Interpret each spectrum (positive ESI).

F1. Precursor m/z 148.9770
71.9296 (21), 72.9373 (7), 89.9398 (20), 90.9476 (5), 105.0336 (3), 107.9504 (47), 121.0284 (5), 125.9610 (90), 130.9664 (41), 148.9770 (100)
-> Likely iron adduct ion: FeC2H7NO3+. RT = 2.3 min

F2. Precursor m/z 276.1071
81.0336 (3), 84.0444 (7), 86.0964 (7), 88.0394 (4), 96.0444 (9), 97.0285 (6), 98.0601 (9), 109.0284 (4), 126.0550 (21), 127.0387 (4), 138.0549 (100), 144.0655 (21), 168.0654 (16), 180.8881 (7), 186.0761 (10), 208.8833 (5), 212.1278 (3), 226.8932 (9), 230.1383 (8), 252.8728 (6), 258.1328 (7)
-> Tentatively N-Acetylmuramic Acid, CC(=O)NC1C(O)OC(CO)C(O)C1OC(C)C(=O)O (C11H19NO8, [M+H-H2O]+). Likely class: Organooxygen compounds. RT = 2.3 min.
Ranked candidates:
  N-Acetylmuramic Acid, CC(=O)NC1C(O)OC(CO)C(O)C1OC(C)C(=O)O as [M+H-H2O]+, p=65%
  CC(O)=NC1C2OCC(O2)C(O)C1OC(C)C(=O)O as [M+H]+, p=13%
  none of these, p=22%

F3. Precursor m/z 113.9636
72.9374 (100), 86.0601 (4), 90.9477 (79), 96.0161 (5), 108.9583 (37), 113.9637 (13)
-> Likely iron adduct ion: FeC2H4NO+. RT = 2.3 min

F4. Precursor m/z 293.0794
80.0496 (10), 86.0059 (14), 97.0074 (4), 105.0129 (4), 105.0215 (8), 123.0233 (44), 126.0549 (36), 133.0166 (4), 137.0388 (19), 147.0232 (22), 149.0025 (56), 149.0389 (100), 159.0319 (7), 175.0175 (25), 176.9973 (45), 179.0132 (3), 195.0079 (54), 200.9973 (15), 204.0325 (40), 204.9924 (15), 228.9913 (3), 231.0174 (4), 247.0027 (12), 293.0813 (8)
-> Likely formula C10H16N2O6S ([M+H]+, ion C10H17N2O6S+). A better scan would help confirm this. RT = 2.3 min.
Ranked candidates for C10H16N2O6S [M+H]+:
  NC(CSC1CC(C(=O)O)NC(C(=O)O)C1)C(=O)O (in silico), p=11%
  NC(CSC1CC(C(=O)O)NCC1C(=O)O)C(=O)O (in silico), p=3%
  none of these, p=86%

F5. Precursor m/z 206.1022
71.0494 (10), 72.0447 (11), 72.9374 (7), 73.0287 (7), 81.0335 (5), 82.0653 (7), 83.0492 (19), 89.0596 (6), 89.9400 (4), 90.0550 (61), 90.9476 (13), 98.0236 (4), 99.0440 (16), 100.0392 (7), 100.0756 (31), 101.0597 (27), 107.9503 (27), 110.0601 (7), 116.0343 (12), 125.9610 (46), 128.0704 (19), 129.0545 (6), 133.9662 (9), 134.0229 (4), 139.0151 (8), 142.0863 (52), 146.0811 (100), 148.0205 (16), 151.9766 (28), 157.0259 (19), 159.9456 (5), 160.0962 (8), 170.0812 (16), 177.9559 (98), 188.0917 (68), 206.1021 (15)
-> [M+H]+ of C8H15NO5; a weak lead is 3-[(2,3-dihydroxy-3-methylbutanoyl)amino]propanoic acid, CC(C)(O)C(O)C(=O)NCCC(=O)O or something close to it. RT = 2.3 min.
Ranked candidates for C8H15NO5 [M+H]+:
  3-[(2,3-dihydroxy-3-methylbutanoyl)amino]propanoic acid, CC(C)(O)C(O)C(=O)NCCC(=O)O, p=41%
  none of these, p=59%

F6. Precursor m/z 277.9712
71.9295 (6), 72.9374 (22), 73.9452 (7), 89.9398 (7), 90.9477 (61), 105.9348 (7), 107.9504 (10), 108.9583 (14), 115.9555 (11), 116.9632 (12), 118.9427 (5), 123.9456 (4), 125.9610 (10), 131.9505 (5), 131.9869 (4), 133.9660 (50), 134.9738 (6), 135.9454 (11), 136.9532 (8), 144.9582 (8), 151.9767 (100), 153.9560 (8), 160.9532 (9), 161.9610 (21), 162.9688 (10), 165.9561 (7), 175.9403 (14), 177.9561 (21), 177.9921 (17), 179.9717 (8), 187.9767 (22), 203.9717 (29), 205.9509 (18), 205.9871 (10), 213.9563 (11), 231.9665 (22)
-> Likely inorganic or metal-containing ion. RT = 2.4 min

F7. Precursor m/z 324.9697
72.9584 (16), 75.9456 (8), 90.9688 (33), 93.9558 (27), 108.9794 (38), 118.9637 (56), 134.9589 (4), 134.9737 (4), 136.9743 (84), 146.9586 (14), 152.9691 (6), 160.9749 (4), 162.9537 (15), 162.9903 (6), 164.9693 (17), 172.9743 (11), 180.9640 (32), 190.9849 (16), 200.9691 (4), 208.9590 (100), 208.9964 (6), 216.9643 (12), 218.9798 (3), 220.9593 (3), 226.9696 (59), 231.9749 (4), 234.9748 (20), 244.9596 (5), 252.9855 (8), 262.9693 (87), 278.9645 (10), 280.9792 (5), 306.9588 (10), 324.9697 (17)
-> Likely inorganic or metal-containing ion. RT = 2.4 min

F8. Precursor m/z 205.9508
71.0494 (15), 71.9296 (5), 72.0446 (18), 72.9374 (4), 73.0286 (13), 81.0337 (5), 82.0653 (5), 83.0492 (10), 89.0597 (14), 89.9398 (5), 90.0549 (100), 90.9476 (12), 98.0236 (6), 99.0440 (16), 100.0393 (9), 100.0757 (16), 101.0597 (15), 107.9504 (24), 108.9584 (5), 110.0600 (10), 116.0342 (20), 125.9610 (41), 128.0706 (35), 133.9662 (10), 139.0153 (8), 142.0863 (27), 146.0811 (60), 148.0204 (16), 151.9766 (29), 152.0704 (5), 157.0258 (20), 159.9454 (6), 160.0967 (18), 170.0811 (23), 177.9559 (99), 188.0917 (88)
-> Likely iron adduct ion: FeC4H6O6+. A better scan would help confirm this. RT = 2.4 min

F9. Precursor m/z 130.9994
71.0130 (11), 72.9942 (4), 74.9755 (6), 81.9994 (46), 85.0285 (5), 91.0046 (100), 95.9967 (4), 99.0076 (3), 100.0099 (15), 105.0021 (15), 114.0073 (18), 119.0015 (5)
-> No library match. Formula: undetermined. Low-mass fragments fit 71.0130 C3H3O2+. RT = 2.4 min

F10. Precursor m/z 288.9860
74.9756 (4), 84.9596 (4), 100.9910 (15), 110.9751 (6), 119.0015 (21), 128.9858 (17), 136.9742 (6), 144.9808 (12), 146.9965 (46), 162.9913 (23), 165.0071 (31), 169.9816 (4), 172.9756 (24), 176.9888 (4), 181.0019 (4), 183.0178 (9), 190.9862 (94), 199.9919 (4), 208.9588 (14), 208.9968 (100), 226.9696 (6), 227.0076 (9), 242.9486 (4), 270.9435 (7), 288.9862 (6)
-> Likely metal adduct ion. RT = 2.4 min

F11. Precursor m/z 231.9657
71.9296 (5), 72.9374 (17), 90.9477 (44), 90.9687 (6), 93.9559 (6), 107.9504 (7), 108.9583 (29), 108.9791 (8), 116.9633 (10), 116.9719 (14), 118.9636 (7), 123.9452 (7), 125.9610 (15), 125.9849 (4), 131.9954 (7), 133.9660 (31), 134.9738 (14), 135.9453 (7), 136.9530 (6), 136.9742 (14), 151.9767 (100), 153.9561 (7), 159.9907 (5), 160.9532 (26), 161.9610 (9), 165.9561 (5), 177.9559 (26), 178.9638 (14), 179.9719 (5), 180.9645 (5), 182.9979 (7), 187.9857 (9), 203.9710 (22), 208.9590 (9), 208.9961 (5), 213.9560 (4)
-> Likely inorganic or metal-containing ion. RT = 2.4 min

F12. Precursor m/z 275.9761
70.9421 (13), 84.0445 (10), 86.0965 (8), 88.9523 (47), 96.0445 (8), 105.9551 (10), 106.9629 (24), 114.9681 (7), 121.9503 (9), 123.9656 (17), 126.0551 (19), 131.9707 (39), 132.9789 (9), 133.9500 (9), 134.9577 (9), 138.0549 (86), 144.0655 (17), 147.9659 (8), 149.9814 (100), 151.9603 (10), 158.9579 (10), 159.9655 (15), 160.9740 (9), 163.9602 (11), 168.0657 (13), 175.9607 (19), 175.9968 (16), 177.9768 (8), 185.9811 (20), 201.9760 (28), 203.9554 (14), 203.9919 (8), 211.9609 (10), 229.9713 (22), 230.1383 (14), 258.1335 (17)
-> Likely inorganic or metal-containing ion. RT = 2.5 min

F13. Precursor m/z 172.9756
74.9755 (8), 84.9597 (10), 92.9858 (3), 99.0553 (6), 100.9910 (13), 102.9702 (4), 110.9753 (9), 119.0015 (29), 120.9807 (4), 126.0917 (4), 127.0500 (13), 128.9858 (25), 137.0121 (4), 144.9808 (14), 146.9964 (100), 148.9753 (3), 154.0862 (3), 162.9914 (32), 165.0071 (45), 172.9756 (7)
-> Likely calcium adduct ion: CaC4H5O5+. RT = 2.5 min

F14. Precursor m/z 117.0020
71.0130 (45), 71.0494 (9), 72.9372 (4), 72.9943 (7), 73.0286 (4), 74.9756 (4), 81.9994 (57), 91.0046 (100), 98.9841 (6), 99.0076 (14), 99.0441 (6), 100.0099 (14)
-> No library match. Formula: undetermined. Low-mass fragments fit 71.0130 C3H3O2+. RT = 2.5 min

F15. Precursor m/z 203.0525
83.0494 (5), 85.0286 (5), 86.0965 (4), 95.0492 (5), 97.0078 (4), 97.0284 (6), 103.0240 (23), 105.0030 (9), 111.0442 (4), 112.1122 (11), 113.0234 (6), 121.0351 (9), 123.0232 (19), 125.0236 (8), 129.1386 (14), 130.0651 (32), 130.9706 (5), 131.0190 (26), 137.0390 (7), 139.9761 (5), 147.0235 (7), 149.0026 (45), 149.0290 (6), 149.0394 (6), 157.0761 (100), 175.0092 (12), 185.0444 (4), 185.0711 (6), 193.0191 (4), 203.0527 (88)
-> Ion formula probably C6H12NaO6+. Much of the strong signal is not assigned to this ion. RT = 2.5 min

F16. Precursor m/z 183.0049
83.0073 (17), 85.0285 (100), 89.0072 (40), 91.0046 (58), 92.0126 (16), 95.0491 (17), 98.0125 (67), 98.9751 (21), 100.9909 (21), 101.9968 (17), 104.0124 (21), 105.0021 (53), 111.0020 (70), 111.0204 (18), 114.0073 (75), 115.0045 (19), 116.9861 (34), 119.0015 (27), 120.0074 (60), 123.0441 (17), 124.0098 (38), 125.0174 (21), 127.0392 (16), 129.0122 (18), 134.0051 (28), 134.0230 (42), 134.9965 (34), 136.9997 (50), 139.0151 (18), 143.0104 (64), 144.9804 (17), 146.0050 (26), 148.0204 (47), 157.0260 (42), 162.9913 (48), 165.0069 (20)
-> Ion formula probably C6H8KO4+. This ion alone may not settle the call. Much of the strong signal is not assigned to this ion. RT = 2.5 min

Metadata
Species: Solanum lycopersicum
Acquired on: Q Exactive
Run details: extract: methanol-water (1:1); method: Scherzo column, positive ESI, Q Exactive; time: 3 days post planting; material: Seedling
Data set: Tomato Endophyte Positive Mode
Keywords: Tomato, Endophyte
